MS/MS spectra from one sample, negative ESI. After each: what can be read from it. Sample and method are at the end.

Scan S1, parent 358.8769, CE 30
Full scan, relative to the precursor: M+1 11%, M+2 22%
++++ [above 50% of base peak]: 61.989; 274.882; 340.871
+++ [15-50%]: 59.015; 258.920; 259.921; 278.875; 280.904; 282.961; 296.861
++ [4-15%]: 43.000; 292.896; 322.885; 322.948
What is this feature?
Reads as inorganic or metal-containing ion. Confidence 0.80. It comes off at 594 s.

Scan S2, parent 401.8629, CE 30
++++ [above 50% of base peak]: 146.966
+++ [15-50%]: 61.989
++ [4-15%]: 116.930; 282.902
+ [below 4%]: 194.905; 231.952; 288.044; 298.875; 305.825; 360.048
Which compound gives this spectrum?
Reads as inorganic or metal-containing ion. Confidence 0.80. The spectrum may be mixed. It comes off at 677 s.

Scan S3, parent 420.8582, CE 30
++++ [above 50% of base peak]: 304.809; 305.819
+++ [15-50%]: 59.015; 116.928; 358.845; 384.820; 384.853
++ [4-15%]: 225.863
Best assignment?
Reads as inorganic or metal-containing ion. Confidence 0.80. The spectrum may be mixed. It comes off at 672 s.

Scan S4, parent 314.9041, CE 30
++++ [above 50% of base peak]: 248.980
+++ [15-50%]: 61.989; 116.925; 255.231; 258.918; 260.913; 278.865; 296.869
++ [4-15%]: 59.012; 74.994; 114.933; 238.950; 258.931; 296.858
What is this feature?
Reads as inorganic or metal-containing ion. Confidence 0.80. It comes off at 608 s.

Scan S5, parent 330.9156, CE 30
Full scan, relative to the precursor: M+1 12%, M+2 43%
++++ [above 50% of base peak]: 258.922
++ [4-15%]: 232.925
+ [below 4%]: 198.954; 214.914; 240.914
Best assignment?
Reads as metal adduct ion. Confidence 0.61. It comes off at 611 s.

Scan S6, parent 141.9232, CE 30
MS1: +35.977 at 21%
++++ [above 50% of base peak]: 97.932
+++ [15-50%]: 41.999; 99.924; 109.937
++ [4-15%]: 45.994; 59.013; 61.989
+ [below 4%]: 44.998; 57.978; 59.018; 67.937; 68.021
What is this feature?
Reads as inorganic or metal-containing ion. Confidence 0.80. It comes off at 657 s.

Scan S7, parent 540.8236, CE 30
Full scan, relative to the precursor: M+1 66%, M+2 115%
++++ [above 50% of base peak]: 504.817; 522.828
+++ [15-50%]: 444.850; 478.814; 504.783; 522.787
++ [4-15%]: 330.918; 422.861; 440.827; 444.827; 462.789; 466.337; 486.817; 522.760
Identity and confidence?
Reads as inorganic or metal-containing ion. Confidence 0.80. It comes off at 590 s.

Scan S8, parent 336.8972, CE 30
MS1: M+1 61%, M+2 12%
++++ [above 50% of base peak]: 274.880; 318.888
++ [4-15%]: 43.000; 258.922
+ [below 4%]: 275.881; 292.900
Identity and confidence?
Reads as inorganic or metal-containing ion. Confidence 0.80. It comes off at 589 s.

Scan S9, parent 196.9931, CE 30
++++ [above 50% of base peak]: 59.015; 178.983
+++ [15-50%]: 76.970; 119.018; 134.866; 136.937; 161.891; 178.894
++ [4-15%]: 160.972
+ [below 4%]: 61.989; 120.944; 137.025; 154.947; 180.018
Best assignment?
Reads as inorganic or metal-containing ion. Confidence 0.80. The spectrum may be mixed. It comes off at 621 s.

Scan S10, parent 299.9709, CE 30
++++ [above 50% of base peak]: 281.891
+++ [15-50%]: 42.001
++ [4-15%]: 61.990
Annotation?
Reads as inorganic or metal-containing ion. A better scan would help confirm this. Confidence 0.77. The spectrum may be mixed. It comes off at 616 s.

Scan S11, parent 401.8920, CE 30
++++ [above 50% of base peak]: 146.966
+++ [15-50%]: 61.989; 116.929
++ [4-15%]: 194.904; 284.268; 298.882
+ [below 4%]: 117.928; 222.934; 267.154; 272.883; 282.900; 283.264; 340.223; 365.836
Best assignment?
Reads as inorganic or metal-containing ion. Confidence 0.80. It comes off at 651 s.

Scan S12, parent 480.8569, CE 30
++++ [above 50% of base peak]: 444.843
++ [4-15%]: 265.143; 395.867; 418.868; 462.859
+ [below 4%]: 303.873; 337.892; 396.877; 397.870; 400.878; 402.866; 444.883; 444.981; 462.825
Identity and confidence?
Reads as inorganic or metal-containing ion. Confidence 0.80. The spectrum may be mixed. It comes off at 609 s.

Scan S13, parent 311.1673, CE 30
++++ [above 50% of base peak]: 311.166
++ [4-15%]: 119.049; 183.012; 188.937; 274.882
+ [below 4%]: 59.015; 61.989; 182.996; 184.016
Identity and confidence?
Ion formula probably C17H27O3S-. The call may need more than this one scan. It comes off at 717 s.

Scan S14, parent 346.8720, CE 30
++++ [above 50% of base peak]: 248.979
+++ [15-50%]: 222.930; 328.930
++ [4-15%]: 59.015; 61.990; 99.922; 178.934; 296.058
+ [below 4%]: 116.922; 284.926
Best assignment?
Reads as inorganic or metal-containing ion. Confidence 0.80. It comes off at 683 s.

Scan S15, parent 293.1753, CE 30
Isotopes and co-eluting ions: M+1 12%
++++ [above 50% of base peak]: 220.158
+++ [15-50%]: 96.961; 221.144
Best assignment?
Ion formula probably C17H25O4-. Some main peaks are unassigned, so the spectrum may be mixed. It comes off at 616 s.

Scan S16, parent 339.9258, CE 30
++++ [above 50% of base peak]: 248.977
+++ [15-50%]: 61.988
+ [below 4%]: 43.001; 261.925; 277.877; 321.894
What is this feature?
Reads as inorganic or metal-containing ion. Confidence 0.80. It comes off at 589 s.

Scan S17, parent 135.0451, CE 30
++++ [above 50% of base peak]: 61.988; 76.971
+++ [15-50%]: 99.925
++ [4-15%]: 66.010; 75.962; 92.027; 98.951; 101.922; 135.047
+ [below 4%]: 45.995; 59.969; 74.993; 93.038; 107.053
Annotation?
Ion formula probably C8H7O2-. Some main peaks are unassigned, so the spectrum may be mixed. The spectrum may be mixed. It comes off at 676 s.

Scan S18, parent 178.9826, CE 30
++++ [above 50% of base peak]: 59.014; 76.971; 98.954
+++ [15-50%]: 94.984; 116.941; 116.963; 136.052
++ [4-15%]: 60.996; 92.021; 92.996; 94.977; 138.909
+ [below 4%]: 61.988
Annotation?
Reads as inorganic or metal-containing ion. Confidence 0.80. The spectrum may be mixed. It comes off at 664 s.

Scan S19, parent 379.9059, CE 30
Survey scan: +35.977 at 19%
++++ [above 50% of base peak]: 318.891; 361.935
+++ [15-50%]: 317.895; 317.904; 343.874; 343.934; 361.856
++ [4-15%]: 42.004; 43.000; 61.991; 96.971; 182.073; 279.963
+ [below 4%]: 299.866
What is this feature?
Reads as inorganic or metal-containing ion. A better scan would help confirm this. Confidence 0.78. It comes off at 592 s.

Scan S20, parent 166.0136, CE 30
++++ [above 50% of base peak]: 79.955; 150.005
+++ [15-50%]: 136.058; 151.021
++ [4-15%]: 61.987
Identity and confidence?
Ion formula probably C7H4NO4-. Some main peaks are unassigned, so the spectrum may be mixed. The spectrum may be mixed. It comes off at 661 s.

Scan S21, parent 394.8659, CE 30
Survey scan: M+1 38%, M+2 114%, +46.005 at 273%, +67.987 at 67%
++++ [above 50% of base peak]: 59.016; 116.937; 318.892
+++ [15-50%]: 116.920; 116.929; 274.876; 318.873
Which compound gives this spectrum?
Reads as inorganic or metal-containing ion. A better scan would help confirm this. Confidence 0.78. It comes off at 616 s.

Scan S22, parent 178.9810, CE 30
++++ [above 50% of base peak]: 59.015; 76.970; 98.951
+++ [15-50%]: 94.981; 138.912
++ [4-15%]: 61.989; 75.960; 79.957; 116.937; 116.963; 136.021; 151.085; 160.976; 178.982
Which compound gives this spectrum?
Reads as inorganic or metal-containing ion. Confidence 0.80. The spectrum may be mixed. It comes off at 716 s.

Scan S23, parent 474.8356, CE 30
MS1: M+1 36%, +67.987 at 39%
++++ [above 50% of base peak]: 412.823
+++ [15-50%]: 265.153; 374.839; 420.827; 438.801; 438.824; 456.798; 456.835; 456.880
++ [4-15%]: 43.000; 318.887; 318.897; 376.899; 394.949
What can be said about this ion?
Reads as inorganic or metal-containing ion. A better scan would help confirm this. Confidence 0.70. It comes off at 593 s.

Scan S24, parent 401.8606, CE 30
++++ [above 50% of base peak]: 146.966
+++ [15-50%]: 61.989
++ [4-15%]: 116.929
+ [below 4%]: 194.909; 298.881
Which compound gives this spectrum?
Reads as inorganic or metal-containing ion. Confidence 0.80. The spectrum may be mixed. It comes off at 718 s.

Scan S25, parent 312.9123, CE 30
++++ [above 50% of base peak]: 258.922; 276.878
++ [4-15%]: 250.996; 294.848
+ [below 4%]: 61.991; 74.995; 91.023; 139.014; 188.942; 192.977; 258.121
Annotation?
Reads as inorganic or metal-containing ion. Confidence 0.80. It comes off at 595 s.

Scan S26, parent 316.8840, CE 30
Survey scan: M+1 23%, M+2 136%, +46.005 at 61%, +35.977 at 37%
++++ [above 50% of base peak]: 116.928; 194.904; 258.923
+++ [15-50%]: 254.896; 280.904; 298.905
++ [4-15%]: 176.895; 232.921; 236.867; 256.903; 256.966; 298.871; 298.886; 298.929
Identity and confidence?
Reads as inorganic or metal-containing ion. A better scan would help confirm this. Confidence 0.78. It comes off at 596 s.

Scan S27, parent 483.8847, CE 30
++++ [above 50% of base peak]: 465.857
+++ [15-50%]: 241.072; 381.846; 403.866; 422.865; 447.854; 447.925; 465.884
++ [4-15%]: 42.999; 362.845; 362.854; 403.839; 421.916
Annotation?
Reads as inorganic or metal-containing ion. A better scan would help confirm this. Confidence 0.77. It comes off at 595 s.

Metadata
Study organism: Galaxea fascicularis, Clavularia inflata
Mass spectrometer: ABI Sciex 6600 TripleTOF
This injection: method: HILIC, negative mode; time: 72 h; material: whole coral holobiont; treatment: heat stress (33 °C); chromatography: HILIC; ACQUITY UPLC BEH Amide (100 x 2.1mm,1.7um)
Dataset: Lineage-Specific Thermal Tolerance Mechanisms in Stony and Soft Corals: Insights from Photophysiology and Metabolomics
